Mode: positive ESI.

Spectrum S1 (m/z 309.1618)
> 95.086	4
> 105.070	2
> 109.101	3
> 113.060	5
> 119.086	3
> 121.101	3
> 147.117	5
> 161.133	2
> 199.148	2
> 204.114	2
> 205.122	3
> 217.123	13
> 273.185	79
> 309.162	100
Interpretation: Likely formula C18H25ClO2 ([M+H]+, ion C18H26ClO2+). Confidence 0.73. It comes off at 10.8 min.
Ranked candidates for C18H25ClO2 [M+H]+: 15% CC1COc2ccc(C(Cl)C3CCCC3(C)C)cc2OC1; 11% Norclostebol, CC12CCC3C4CCC(=O)C(Cl)=C4CCC3C1CCC2O; 9% CC1CCC(C(Cl)c2ccc3c(c2)OCC(C)CO3)CC1; 7% CC1COc2ccc(C(Cl)C3CCCCCC3)cc2OC1; 58% other
Peak formulas, by exact mass: 309.162 = precursor; 273.185 = C18H25O2+ (HCl lost); 217.123 = C14H17O2+ (C4H9Cl lost); 205.122 = C13H17O2+ (C5H9Cl lost); 147.117 = C11H15+ (C7H11ClO2 lost); 113.060 = C6H9O2+ (C12H17Cl lost); 95.086 = C7H11+

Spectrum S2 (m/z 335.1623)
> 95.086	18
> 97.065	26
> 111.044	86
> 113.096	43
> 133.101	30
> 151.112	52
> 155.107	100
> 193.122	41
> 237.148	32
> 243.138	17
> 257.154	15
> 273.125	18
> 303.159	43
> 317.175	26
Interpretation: Small ions: 155.107 C9H15O2+, 151.112 C10H15O+, 113.096 C7H13O+, 111.044 C6H7O2+, 97.065 C6H9O+, 95.086 C7H11+. Tentative formulas, best first: C15H28O6P+ (78% of fragment height). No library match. It comes off at 8.2 min.

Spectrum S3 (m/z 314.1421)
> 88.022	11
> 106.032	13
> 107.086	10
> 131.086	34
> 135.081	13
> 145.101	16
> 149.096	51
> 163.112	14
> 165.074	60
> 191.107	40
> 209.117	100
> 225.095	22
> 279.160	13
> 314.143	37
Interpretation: Tentative composition C15H24NO4S+. Confidence 0.59. It comes off at 7.9 min.
Peak formulas, by exact mass: 314.143 = precursor; 225.095 = C12H17O2S+ (C3H7NO2 lost); 209.117 = C12H17O3+ (C3H7NOS lost); 191.107 = C12H15O2+ (C3H9NO2S lost); 165.074 = C10H13S+ (C5H11NO4 lost); 163.112 = C11H15O+ (C4H9NO3S lost); 135.081 = C9H11O+ (C6H13NO3S lost); 107.086 = C8H11+; 106.032 = C3H8NOS+; 88.022 = C3H6NS+

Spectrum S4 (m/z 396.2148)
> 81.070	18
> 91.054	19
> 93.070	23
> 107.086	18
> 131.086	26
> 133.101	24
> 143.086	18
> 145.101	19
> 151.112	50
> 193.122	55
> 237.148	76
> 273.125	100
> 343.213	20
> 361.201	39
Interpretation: Tentative composition C18H35ClNO6+. Another ion of the same compound would help confirm this. Confidence 0.67. It comes off at 8.3 min.
Peak formulas, by exact mass: 193.122 = C12H17O2+; 151.112 = C10H15O+; 143.086 = C11H11+; 107.086 = C8H11+; 93.070 = C7H9+; 91.054 = C7H7+; 81.070 = C6H9+

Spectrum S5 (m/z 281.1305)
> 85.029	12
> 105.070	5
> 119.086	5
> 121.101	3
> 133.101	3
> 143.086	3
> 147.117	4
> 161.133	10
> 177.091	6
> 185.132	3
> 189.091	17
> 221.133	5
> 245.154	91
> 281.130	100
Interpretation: Tentative composition C16H22ClO2+. Confidence 0.78. It comes off at 10.2 min.
Ranked candidates for C16H21ClO2 [M+H]+: 17% O=C1C(=O)C2C3CCCCC3CC3C(Cl)CCC1C32; 11% O=C1C(=O)C2C3CCCCC3CC3CCC(Cl)C1C32; 8% O=C1C(=O)C2C3CCCCC3C(Cl)C3CCCC1C32; 7% COc1cccc(OC)c1C1=CC(Cl)CC(C)(C)C1; 6% COc1cc(OC)cc(C2=CC(Cl)CC(C)(C)C2)c1; 51% other
Peak formulas, by exact mass: 281.130 = precursor; 245.154 = C16H21O2+ (HCl lost); 189.091 = C12H13O2+ (C4H9Cl lost); 177.091 = C11H13O2+ (C5H9Cl lost); 161.133 = C12H17+ (C4H5ClO2 lost); 147.117 = C11H15+ (C5H7ClO2 lost); 119.086 = C9H11+ (C7H11ClO2 lost); 105.070 = C8H9+ (C8H13ClO2 lost); 85.029 = C4H5O2+ (C12H17Cl lost)

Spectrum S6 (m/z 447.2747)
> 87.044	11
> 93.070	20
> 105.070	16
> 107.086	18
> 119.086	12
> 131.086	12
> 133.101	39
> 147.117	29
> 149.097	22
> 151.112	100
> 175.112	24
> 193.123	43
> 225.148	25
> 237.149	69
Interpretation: Tentatively CCC=CCC1C(=O)CCC1CC(=O)OCCOC(=O)CC1CCC(=O)C1CC=CCC or a related isomer (C26H38O6, [M+H]+). Confidence 0.52. It comes off at 10.3 min.
Ranked candidates for C26H38O6 [M+H]+: 29% CCC=CCC1C(=O)CCC1CC(=O)OCCOC(=O)CC1CCC(=O)C1CC=CCC; 71% other
Peak formulas, by exact mass: 237.149 = C14H21O3+; 225.148 = C13H21O3+; 193.123 = C12H17O2+; 175.112 = C12H15O+; 151.112 = C10H15O+; 147.117 = C11H15+; 119.086 = C9H11+; 107.086 = C8H11+; 105.070 = C8H9+; 93.070 = C7H9+; 87.044 = C4H7O2+

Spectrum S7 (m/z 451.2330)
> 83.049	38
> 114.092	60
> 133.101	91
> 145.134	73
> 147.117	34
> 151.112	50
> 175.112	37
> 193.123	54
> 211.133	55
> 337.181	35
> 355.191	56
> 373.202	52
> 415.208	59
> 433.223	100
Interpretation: Neutral losses: H2O to 433.223. Small ions: 151.112 C10H15O+, 147.117 C11H15+, 145.134 C7H17N2O+, 114.092 C6H12NO+, 83.049 C5H7O+. Tentative formulas, best first: C25H31N4O4+ (94% of fragment height). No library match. It comes off at 8.6 min.

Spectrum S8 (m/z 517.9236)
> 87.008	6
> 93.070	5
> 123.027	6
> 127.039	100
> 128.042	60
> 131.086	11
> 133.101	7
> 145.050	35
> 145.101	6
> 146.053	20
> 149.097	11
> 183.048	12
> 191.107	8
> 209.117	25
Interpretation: Small ions: 145.050 C6H9O4+, 127.039 C6H7O3+, 93.070 C7H9+, 87.008 C3H3O3+. Formula: undetermined. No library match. It comes off at 8.1 min.

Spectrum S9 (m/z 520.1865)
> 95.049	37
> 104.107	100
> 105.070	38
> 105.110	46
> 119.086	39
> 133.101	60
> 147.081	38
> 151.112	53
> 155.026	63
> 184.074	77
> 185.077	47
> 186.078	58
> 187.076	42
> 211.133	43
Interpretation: Small ions: 151.112 C10H15O+, 119.086 C9H11+, 105.070 C8H9+, 104.107 C5H14NO+, 95.049 C6H7O+. Possible markers: 104.107 (choline). Formula: undetermined. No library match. It comes off at 9.3 min.

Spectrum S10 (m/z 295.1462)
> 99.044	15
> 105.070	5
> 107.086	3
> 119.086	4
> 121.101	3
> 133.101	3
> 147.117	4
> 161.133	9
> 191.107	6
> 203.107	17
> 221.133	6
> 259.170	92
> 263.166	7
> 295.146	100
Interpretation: Tentative composition C17H24ClO2+. Confidence 0.57. It comes off at 10.5 min.
Ranked candidates for C17H23ClO2 [M+H]+: 15% CC(=CCC1=C(C)C(=O)C(C)=C(C)C1=O)CCCCCl; 5% COc1cc(C)c(C(Cl)C2C3CCCCC32)cc1OC; 5% CC1COc2ccc(C(Cl)C3CCCC3C)cc2OC1; 75% other
Peak formulas, by exact mass: 295.146 = precursor; 259.170 = C17H23O2+ (HCl lost); 203.107 = C13H15O2+ (C4H9Cl lost); 191.107 = C12H15O2+ (C5H9Cl lost); 161.133 = C12H17+ (C5H7ClO2 lost); 147.117 = C11H15+ (C6H9ClO2 lost); 119.086 = C9H11+ (C8H13ClO2 lost); 105.070 = C8H9+ (C9H15ClO2 lost); 99.044 = C5H7O2+ (C12H17Cl lost)

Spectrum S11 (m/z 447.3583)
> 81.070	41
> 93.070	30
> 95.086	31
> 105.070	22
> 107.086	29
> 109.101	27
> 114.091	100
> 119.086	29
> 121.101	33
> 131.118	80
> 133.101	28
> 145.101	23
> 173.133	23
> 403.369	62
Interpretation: Likely formula C27H46N2O3 ([M+H]+, ion C27H47N2O3+). Confidence 0.72. It comes off at 9.2 min.
Peak formulas, by exact mass: 403.369 = C26H47N2O+ (CO2 lost); 173.133 = C13H17+; 131.118 = C6H15N2O+; 119.086 = C9H11+; 114.091 = C6H12NO+; 109.101 = C8H13+; 107.086 = C8H11+; 105.070 = C8H9+; 95.086 = C7H11+; 93.070 = C7H9+; 81.070 = C6H9+

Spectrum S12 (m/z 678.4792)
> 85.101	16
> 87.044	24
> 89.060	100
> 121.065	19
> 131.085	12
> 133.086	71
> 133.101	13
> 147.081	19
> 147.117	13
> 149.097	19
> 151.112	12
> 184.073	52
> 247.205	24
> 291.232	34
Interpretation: Small ions: 151.112 C10H15O+, 147.117 C11H15+, 121.065 C8H9O+, 89.060 C4H9O2+, 87.044 C4H7O2+, 85.101 C6H13+. Possible markers: 89.060 (polyethylene glycol unit). Formula: undetermined. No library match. It comes off at 10.5 min.

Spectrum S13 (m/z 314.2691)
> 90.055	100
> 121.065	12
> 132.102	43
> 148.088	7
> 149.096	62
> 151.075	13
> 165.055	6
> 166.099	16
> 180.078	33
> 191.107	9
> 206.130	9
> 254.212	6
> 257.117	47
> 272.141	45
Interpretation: Tentative composition C18H36NO3+. Another ion of the same compound would help confirm this. Confidence 0.82. It comes off at 10.9 min.
Peak formulas, by exact mass: 254.212 = C15H28NO2+ (C3H8O lost); 166.099 = C10H14O2+•; 151.075 = C9H11O2+ (C9H25NO lost); 132.102 = C6H14NO2+ (C12H22O lost); 121.065 = C8H9O+ (C10H27NO2 lost); 90.055 = C3H8NO2+

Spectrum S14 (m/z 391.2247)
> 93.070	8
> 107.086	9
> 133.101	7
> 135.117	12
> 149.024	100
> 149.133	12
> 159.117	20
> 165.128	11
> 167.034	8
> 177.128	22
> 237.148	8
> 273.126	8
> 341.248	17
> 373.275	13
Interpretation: Tentative formulas, best first: C19H36O6P+ (85% of fragment height). If right, neutral C19H35O6P, [M+H]+. Assuming C19H36O6P+: assigned ions: 273.126 C13H22O4P+, 237.148 C14H21O3+, 177.128 C12H17O+, 165.128 C11H17O+, 159.117 C12H15+, 149.133 C11H17+, 149.024 C8H5O3+, 135.117 C10H15+, 107.086 C8H11+, 93.070 C7H9+. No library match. It comes off at 10.3 min.

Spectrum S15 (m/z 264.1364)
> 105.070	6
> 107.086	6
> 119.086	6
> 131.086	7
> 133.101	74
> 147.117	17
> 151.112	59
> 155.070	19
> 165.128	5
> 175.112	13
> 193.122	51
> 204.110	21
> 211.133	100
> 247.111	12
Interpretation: Neutral losses: NH3 to 247.111. Small ions: 155.070 C8H11O3+, 151.112 C10H15O+, 147.117 C11H15+, 119.086 C9H11+, 107.086 C8H11+, 105.070 C8H9+. Formula: undetermined. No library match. It comes off at 8.1 min.

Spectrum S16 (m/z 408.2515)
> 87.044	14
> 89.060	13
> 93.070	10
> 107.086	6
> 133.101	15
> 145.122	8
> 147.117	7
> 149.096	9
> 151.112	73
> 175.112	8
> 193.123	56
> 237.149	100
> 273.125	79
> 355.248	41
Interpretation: Small ions: 151.112 C10H15O+, 147.117 C11H15+, 145.122 C8H17O2+, 107.086 C8H11+, 93.070 C7H9+, 89.060 C4H9O2+, 87.044 C4H7O2+. Formula: undetermined. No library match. It comes off at 10.4 min.

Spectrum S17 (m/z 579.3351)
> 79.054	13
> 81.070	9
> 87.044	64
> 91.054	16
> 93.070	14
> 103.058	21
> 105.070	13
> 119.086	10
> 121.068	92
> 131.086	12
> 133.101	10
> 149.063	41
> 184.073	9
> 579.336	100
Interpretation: Tentative formulas, best first: C32H51O7S+ (96% of fragment height). Assuming C32H51O7S+: main product ions: 149.063 C6H13O2S+, 121.068 C5H13OS+, 119.086 C9H11+, 105.070 C8H9+, 103.058 C5H11S+, 93.070 C7H9+, 91.054 C7H7+, 87.044 C4H7O2+, 81.070 C6H9+, 79.054 C6H7+. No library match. It comes off at 9.7 min.

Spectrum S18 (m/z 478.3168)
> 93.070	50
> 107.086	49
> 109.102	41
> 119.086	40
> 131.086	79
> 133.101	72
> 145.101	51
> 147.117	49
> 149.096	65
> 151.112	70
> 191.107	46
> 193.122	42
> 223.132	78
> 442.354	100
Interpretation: Ion formula C27H44NO6+; adduct and structure open. Confidence 1.00. It comes off at 10.1 min.
Peak formulas, by exact mass: 223.132 = C13H19O3+; 193.122 = C12H17O2+; 191.107 = C12H15O2+; 151.112 = C10H15O+; 147.117 = C11H15+; 119.086 = C9H11+; 109.102 = C8H13+; 107.086 = C8H11+; 93.070 = C7H9+

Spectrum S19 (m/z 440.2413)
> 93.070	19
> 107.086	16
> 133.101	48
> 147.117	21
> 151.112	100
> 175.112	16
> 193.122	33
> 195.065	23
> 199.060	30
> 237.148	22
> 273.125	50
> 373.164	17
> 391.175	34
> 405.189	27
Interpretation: Small ions: 151.112 C10H15O+, 147.117 C11H15+, 107.086 C8H11+, 93.070 C7H9+. Formula: undetermined. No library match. It comes off at 8.1 min.

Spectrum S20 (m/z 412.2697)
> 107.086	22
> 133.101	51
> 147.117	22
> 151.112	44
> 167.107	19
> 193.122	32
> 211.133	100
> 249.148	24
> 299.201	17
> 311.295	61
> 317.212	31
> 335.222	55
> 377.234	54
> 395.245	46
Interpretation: Tentative composition C22H38NO6+. Confidence 0.88. It comes off at 8.8 min.
Peak formulas, by exact mass: 377.234 = C22H33O5+ (H2O + NH3 lost); 335.222 = C20H31O4+ (C2H7NO2 lost); 317.212 = C20H29O3+ (C2H9NO3 lost); 299.201 = C20H27O2+ (C2H11NO4 lost); 249.148 = C15H21O3+ (C7H17NO3 lost); 211.133 = C12H19O3+; 193.122 = C12H17O2+; 167.107 = C10H15O2+; 151.112 = C10H15O+; 147.117 = C11H15+; 107.086 = C8H11+

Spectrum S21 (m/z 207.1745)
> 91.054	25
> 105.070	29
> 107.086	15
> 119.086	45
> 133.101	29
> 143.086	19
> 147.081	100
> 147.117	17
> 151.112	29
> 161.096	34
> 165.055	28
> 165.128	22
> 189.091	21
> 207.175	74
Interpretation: Ion formula C14H23O+; adduct and structure open. Confidence 1.00. It comes off at 8.3 min.
Peak formulas, by exact mass: 207.175 = precursor; 165.128 = C11H17O+ (C3H6 lost); 151.112 = C10H15O+ (C4H8 lost); 147.117 = C11H15+ (C3H8O lost); 119.086 = C9H11+ (C5H12O lost); 107.086 = C8H11+ (C6H12O lost); 105.070 = C8H9+ (C6H14O lost); 91.054 = C7H7+ (C7H16O lost)

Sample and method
Source given for the study: Ocean Environmental Samples
MS platform: Q Exactive
This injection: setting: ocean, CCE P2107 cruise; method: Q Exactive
Study: 220420 CCEP2107JA EnvMetabOrbi
Accession: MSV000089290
